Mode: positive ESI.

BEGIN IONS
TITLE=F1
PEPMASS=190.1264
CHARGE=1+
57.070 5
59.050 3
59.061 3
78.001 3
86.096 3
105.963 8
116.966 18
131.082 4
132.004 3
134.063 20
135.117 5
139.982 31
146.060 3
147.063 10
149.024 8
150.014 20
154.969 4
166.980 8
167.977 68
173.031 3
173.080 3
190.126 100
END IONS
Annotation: Ion formula probably C9H20NOS+. The call may need more than this one scan. Some main peaks are unassigned, so the spectrum may be mixed. Observed at 61 s.

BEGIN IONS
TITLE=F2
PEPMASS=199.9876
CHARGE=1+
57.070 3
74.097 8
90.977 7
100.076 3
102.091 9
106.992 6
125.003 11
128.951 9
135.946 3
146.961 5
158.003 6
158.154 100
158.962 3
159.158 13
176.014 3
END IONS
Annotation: Reads as inorganic or metal-containing ion. Estimated probability 0.80. Observed at 63 s.

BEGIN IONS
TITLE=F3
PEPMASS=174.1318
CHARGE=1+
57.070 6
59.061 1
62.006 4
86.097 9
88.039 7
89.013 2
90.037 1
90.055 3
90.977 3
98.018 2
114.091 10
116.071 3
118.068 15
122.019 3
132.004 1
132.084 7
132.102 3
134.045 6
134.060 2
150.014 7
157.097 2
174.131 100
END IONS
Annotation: Likely formula C9H19NS ([M+H]+, ion C9H20NS+). Observed at 63 s.

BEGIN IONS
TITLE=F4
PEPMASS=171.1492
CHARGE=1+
56.050 7 C3H6N+
57.070 6 C4H9+
70.065 5 C4H8N+
72.045 34 C3H6NO+
72.081 5 C4H10N+
74.060 11 C3H8NO+
83.061 41 C4H7N2+
83.086 8 C6H11+
86.060 6 C4H8NO+
88.040 11
89.071 63 C3H9N2O+
90.055 15
102.055 45
116.071 14
129.066 16
130.008 6
130.086 12
130.159 27
131.081 8
148.019 8
155.081 5
171.149 100 C9H19N2O+ precursor
END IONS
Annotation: Ion formula probably C9H19N2O+. The call may need more than this one scan. Estimated probability 0.80. Observed at 67 s.
Possible structures for C9H18N2O [M+H]+ (probability): 3-Cyclohexyl-1,1-dimethylurea, CN(C)C(=O)NC1CCCCC1 (21%); none of these (79%)

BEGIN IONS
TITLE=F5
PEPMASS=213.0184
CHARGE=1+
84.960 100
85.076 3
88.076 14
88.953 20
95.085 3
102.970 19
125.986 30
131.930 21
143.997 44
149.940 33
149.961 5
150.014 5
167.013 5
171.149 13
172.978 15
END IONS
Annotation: Reads as inorganic or metal-containing ion. A better scan would help confirm this. Estimated probability 0.78. Observed at 72 s.

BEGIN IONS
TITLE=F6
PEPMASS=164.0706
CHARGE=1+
55.055 3
57.070 8
59.050 3
79.054 12 C6H7+
80.948 8
82.945 4
83.061 31
87.055 3
88.039 3
89.060 9
97.076 5
100.024 2
105.033 20 C7H5O+
122.060 100 C7H8NO+
123.044 9 C7H7O2+
123.055 5
123.064 5
124.087 25
146.060 45 C9H8NO+
146.080 8
164.071 19 C9H10NO2+ precursor
END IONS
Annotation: Likely formula C9H9NO2 ([M+H]+, ion C9H10NO2+). Estimated probability 0.85. Observed at 73 s.
Possible structures for C9H9NO2 [M+H]+ (probability): N-acetylbenzamide, CC(=O)NC(=O)c1ccccc1 (10%); 3-hydroxy-3-methyloxindole, CC1(O)C(=O)Nc2ccccc21 (5%); none of these (85%)

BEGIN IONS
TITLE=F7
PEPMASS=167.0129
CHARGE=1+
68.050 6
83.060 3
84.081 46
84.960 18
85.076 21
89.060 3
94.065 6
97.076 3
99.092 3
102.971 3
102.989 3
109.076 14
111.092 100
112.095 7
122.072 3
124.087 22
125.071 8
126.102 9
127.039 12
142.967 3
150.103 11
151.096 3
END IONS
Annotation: No annotation. Observed at 76 s.

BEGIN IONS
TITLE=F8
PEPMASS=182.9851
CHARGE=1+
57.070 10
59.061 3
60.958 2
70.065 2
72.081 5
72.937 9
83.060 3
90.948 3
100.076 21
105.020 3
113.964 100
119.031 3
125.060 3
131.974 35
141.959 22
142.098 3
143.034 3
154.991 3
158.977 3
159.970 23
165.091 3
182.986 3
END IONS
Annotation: Reads as inorganic or metal-containing ion. Estimated probability 0.80. Observed at 78 s.

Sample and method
Source: Rattus norvegicus
Mass spectrometer: Q Exactive
Preparation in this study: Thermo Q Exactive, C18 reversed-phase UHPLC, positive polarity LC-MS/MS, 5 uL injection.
This injection: method: C18 RP-UHPLC, Q Exactive, positive mode; material: plasma
Keywords: Urine, Plasma, metabolomics
